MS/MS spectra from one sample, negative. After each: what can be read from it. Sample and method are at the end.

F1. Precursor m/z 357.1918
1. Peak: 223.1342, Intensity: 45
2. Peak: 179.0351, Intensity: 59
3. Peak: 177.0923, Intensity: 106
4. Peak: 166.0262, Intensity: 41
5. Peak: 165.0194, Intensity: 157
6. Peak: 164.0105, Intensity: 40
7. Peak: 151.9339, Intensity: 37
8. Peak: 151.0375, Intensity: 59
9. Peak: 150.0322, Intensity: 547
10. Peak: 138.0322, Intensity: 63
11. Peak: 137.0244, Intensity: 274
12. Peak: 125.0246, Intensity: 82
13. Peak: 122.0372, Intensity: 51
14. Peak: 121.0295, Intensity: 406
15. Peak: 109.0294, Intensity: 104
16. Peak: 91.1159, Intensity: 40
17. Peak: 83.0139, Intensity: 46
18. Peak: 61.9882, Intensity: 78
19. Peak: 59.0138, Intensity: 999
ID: Ion formula probably C18H29O7-. CE 27.5.
Fragment ions: m/z 59.0138 C2H3O2-; m/z 83.0139 C4H3O2-; m/z 109.0294 C6H5O2-; m/z 121.0295 C7H5O2-; m/z 125.0246 C6H5O3-; m/z 137.0244 C7H5O3-; m/z 150.0322 C8H6O3-•; m/z 165.0194 C8H5O4-; m/z 177.0923 C11H13O2-; m/z 179.0351 C9H7O4-; m/z 223.1342 C13H19O3-

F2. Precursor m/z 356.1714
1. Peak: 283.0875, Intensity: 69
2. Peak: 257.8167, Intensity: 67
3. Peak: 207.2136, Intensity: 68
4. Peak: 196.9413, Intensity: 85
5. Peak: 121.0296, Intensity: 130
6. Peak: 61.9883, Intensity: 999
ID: Ion formula probably C17H26NO7-. CE 27.5.
Fragment ions: m/z 121.0296 C7H5O2-

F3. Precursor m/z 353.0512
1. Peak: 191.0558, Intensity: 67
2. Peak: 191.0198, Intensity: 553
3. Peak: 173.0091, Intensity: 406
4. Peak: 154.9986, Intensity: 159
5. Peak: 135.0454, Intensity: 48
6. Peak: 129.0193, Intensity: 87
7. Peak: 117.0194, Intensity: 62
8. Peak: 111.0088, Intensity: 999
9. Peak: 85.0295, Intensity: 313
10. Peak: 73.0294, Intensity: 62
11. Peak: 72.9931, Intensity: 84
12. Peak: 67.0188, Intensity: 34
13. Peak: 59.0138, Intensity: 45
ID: Tentatively 2-caffeoylisocitric acid, O=C(O)CC(C(=O)O)C(OC(=O)C=Cc1ccc(O)c(O)c1)C(=O)O (C15H14O10, [M-H]-). CE 27.5.
Fragment ions: m/z 59.0138 C2H3O2-; m/z 72.9931 C2HO3-; m/z 73.0294 C3H5O2-; m/z 85.0295 C4H5O2-; m/z 111.0088 C5H3O3-; m/z 117.0194 C4H5O4-; m/z 129.0193 C5H5O4-; m/z 135.0454 C8H7O2-; m/z 173.0091 C6H5O6-; m/z 191.0198 C6H7O7-
Structure candidates for C15H14O10 [M-H]-, most likely first: 2-caffeoylisocitric acid, O=C(O)CC(C(=O)O)C(OC(=O)C=Cc1ccc(O)c(O)c1)C(=O)O 0.64; O=C(O)CC(CC(=O)O)(OC(=O)C=Cc1ccc(O)c(O)c1)C(=O)O 0.05; something else 0.31

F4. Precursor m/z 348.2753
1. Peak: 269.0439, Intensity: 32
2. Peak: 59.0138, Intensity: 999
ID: Ion formula probably C18H38NO5-. CE 27.5.
Fragment ions: m/z 59.0138 C2H3O2-
Structure candidates for C18H39NO5 [M-H]-, most likely first: 6-(dodecylamino)hexane-1,2,3,4,5-pentol, CCCCCCCCCCCCNCC(O)C(O)C(O)C(O)CO 0.19; something else 0.81

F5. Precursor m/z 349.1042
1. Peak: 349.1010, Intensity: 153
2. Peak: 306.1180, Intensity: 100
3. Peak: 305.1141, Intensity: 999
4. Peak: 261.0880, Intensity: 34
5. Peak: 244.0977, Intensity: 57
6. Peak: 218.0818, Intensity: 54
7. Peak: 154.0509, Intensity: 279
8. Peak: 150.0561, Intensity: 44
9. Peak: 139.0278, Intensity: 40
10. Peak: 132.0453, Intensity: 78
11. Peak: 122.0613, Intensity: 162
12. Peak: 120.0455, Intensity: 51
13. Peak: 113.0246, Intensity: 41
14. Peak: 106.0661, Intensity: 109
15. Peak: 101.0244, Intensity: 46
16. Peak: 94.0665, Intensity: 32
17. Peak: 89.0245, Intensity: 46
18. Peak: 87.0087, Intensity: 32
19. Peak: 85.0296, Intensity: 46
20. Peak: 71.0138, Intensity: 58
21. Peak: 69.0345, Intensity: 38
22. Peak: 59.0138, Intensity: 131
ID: C16H17N2O7-; most likely C16H18N2O7 as [M-H]-. No structure assigned. CE 27.5.
Fragment ions: m/z 59.0138 C2H3O2-; m/z 71.0138 C3H3O2-; m/z 85.0296 C4H5O2-; m/z 89.0245 C3H5O3-; m/z 101.0244 C4H5O3-; m/z 106.0661 C7H8N-; m/z 113.0246 C5H5O3-; m/z 120.0455 C7H6NO-; m/z 122.0613 C7H8NO-; m/z 132.0453 C8H6NO-; m/z 150.0561 C8H8NO2-; m/z 154.0509 C7H8NO3-; m/z 218.0818 C12H12NO3-; m/z 244.0977 C14H14NO3-; m/z 305.1141 C15H17N2O5-; m/z 349.1010 C16H17N2O7- (precursor)

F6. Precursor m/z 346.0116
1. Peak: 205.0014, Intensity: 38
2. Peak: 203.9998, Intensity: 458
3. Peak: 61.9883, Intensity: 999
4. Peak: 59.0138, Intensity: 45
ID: No formula scored well. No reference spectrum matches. CE 27.5.

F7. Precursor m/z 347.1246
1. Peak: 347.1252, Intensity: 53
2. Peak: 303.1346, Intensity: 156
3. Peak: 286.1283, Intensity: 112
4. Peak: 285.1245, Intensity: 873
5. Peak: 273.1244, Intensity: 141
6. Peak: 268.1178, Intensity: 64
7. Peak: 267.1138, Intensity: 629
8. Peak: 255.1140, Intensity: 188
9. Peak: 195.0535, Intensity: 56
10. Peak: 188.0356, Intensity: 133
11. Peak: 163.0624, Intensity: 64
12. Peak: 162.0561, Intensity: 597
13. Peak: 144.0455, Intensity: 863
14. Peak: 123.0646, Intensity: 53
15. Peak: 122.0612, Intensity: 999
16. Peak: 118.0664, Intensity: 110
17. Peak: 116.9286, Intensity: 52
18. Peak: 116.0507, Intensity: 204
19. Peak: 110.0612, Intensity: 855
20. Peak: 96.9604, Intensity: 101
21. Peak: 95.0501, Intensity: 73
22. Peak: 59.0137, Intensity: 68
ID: Ion formula probably C17H19N2O6-. CE 27.5.
Fragment ions: m/z 59.0137 C2H3O2-; m/z 95.0501 C6H7O-; m/z 110.0612 C6H8NO-; m/z 116.0507 C8H6N-; m/z 118.0664 C8H8N-; m/z 122.0612 C7H8NO-; m/z 144.0455 C9H6NO-; m/z 162.0561 C9H8NO2-; m/z 188.0356 C10H6NO3-; m/z 255.1140 C15H15N2O2-; m/z 267.1138 C16H15N2O2-; m/z 273.1244 C15H17N2O3-; m/z 285.1245 C16H17N2O3-; m/z 303.1346 C16H19N2O4-; m/z 347.1252 C17H19N2O6- (precursor)

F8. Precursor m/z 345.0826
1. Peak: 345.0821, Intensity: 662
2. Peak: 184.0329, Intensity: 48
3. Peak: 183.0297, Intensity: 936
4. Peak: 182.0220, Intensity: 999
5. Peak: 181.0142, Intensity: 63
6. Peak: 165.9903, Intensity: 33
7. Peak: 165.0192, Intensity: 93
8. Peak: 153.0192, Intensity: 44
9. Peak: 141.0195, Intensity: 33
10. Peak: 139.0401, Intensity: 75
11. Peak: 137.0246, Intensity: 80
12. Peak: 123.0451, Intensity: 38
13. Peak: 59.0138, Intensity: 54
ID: Tentatively CC(=O)c1c(O)cc(O)c(O)c1OC1OC(CO)C(O)C(O)C1O or a related isomer (C14H18O10, [M-H]-). CE 27.5.
Fragment ions: m/z 59.0138 C2H3O2-; m/z 137.0246 C7H5O3-; m/z 139.0401 C7H7O3-; m/z 153.0192 C7H5O4-; m/z 165.0192 C8H5O4-; m/z 181.0142 C8H5O5-; m/z 182.0220 C8H6O5-•; m/z 183.0297 C8H7O5-; m/z 345.0821 C14H17O10- (precursor)
Structure candidates for C14H18O10 [M-H]-, most likely first: CC(=O)c1c(O)cc(O)c(O)c1OC1OC(CO)C(O)C(O)C1O 0.14; CC(=O)c1c(O)cc(O)c(OC2OC(CO)C(O)C(O)C2O)c1O 0.09; CC(=O)c1c(OC2OC(CO)C(O)C(O)C2O)cc(O)c(O)c1O (in silico) 0.04; something else 0.73

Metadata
Study organism: Saraca dives
MS platform: Q Exactive
Project: Reference metabolome of Saraca dives, several tissues, redundant spectra removed
